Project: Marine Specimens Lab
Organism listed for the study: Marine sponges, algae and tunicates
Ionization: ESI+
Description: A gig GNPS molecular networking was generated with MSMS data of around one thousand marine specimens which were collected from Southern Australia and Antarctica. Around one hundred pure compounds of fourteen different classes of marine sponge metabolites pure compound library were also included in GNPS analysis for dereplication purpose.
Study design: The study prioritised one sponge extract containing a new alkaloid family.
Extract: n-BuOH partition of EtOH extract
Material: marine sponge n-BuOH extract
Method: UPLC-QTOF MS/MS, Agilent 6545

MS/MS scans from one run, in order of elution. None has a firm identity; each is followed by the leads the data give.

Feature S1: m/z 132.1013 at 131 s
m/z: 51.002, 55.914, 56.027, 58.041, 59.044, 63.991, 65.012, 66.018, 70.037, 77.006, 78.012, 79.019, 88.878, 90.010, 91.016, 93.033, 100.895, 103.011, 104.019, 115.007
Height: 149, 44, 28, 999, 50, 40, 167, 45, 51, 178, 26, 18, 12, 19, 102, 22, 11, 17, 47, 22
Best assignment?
Ion formula C6H14NO2+; adduct and structure open. This scan alone may not settle the call. Estimated probability 0.97.

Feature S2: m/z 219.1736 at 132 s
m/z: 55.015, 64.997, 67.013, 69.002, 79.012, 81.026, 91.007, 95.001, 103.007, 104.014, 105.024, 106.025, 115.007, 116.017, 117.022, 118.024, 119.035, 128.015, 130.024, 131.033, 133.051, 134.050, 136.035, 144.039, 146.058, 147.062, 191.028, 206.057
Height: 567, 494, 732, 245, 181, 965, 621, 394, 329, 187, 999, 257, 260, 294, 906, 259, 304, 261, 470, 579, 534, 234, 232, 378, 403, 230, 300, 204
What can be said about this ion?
Tentative composition C15H23O+. This scan alone may not settle the call. Much of the strong signal is not assigned to this ion.

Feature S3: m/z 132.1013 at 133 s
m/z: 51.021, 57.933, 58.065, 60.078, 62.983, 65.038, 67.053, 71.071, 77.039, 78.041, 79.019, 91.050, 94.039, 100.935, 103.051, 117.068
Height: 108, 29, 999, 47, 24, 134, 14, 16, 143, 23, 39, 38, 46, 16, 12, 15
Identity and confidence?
Ion formula C6H14NO2+; adduct and structure open. This scan alone may not settle the call. Estimated probability 0.98.
Peak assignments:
  65.038 C5H5+
  58.065 C3H8N+
  51.021 C4H3+
Candidates, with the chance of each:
  (3-hydroxy-2-oxopropyl)-trimethylazanium, C[N+](C)(C)CC(=O)CO as [M]+: 0.04
  Alanine betaine, CC(C(=O)[O-])[N+](C)(C)C as [M]+: 0.04
  (2-methoxy-2-oxoethyl)-trimethylazanium, COC(=O)C[N+](C)(C)C as [M]+: 0.03
  other: 0.89

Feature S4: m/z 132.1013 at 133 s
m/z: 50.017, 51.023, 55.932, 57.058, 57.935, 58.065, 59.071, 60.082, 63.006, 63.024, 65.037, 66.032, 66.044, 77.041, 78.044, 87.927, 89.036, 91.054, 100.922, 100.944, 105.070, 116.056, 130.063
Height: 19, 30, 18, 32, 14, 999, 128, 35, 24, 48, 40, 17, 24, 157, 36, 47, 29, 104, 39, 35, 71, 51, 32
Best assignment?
Ion formula C6H14NO2+; adduct and structure open. This scan alone may not settle the call. Estimated probability 0.98.
Peak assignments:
  58.065 C3H8N+
Candidates, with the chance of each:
  Alanine betaine, CC(C(=O)[O-])[N+](C)(C)C as [M+H]+: 0.26
  (2-methoxy-2-oxoethyl)-trimethylazanium, COC(=O)C[N+](C)(C)C as [M]+: 0.05
  Beta-alanine betaine, C[N+](C)(C)CCC(=O)[O-] as [M+H]+: 0.04
  (3-hydroxy-2-oxopropyl)-trimethylazanium, C[N+](C)(C)CC(=O)CO as [M]+: 0.03
  other: 0.62

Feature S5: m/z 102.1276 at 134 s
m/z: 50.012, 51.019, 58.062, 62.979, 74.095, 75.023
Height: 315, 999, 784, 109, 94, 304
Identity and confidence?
Ion formula C6H16N+; adduct and structure open. This scan alone may not settle the call. Much of the strong signal is not assigned to this ion.

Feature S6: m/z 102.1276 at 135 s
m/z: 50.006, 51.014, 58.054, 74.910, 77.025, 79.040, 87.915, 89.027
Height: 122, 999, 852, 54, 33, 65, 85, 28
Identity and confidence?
Tentative composition C6H16N+. Much of the strong signal is not assigned to this ion.

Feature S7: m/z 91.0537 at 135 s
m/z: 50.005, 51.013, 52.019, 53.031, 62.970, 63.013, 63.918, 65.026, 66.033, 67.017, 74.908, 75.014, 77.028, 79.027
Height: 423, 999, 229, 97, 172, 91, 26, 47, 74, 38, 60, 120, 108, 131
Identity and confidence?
Tentative composition C7H7+. This scan alone may not settle the call. Much of the strong signal is not assigned to this ion.

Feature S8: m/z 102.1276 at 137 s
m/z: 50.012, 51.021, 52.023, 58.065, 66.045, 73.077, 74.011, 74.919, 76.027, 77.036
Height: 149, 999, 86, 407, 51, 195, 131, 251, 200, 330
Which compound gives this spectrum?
Ion formula C6H16N+; adduct and structure open. This scan alone may not settle the call. Much of the strong signal is not assigned to this ion.

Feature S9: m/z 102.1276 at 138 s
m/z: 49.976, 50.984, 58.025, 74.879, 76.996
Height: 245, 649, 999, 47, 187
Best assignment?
Tentative composition C6H16N+. Much of the strong signal is not assigned to this ion.

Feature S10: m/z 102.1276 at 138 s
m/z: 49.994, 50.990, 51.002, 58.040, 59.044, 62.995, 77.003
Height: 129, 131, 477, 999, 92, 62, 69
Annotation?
Ion formula C6H16N+; adduct and structure open. Much of the strong signal is not assigned to this ion.

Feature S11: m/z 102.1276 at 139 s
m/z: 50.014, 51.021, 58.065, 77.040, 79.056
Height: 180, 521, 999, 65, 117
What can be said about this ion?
Likely Triethylamine, CCN(CC)CC (C6H15N, [M+H]+). Estimated probability 0.75.
Peak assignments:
  58.065 C3H8N+
Candidates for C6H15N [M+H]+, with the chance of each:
  Triethylamine, CCN(CC)CC: 0.75
  other: 0.25

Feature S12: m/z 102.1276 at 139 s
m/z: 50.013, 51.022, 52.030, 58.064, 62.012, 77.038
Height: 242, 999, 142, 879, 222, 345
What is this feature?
C6H16N+; most likely C6H15N as [M+H]+. No structure assigned.

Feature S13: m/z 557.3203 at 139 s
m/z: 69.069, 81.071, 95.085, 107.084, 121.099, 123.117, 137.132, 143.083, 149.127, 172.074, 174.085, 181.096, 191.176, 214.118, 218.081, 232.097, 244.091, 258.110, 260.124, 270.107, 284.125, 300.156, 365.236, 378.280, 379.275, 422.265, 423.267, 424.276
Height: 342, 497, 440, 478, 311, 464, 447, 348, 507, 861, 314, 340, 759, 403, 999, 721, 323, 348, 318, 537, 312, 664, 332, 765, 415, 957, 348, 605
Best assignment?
Small ions: 149.127 C6H17N2O2+, 123.117 C9H15+, 81.071 C6H9+, 69.069 C5H9+.

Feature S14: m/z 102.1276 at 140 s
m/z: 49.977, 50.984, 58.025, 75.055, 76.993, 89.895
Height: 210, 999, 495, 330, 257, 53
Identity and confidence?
Tentative composition C6H16N+. Much of the strong signal is not assigned to this ion.

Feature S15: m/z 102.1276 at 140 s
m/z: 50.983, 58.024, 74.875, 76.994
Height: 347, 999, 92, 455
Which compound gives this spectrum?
Tentative composition C6H16N+. Much of the strong signal is not assigned to this ion.

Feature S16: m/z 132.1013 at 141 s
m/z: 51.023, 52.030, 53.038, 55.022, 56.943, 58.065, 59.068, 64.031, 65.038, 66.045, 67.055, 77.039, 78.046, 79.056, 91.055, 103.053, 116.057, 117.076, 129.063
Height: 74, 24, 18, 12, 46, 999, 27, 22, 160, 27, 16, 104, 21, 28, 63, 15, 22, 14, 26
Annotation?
C6H14NO2+; most likely C6H13NO2 as [M+H]+. No structure assigned. Estimated probability 0.72.
Peak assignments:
  65.038 C5H5+
  58.065 C3H8N+
  51.023 C4H3+
Candidates, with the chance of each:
  Alanine betaine, CC(C(=O)[O-])[N+](C)(C)C as [M+H]+: 0.32
  (2-methoxy-2-oxoethyl)-trimethylazanium, COC(=O)C[N+](C)(C)C as [M]+: 0.07
  Beta-alanine betaine, C[N+](C)(C)CCC(=O)[O-] as [M+H]+: 0.04
  (3-hydroxy-2-oxopropyl)-trimethylazanium, C[N+](C)(C)CC(=O)CO as [M]+: 0.04
  other: 0.53

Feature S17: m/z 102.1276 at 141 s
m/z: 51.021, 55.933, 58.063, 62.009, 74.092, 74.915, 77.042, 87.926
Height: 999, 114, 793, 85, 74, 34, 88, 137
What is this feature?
Ion formula C6H16N+; adduct and structure open. This scan alone may not settle the call. Much of the strong signal is not assigned to this ion.

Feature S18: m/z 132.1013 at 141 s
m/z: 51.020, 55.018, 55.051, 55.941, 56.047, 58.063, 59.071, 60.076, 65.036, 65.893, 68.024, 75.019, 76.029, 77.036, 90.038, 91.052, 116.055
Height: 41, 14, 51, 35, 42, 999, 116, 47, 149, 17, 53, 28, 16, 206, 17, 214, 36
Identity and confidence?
Tentative composition C6H14NO2+. This scan alone may not settle the call. Much of the strong signal is not assigned to this ion.

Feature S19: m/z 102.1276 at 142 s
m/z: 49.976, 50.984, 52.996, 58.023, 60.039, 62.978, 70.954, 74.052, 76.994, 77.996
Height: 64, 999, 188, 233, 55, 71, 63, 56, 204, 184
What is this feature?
Tentative composition C6H16N+. Much of the strong signal is not assigned to this ion.
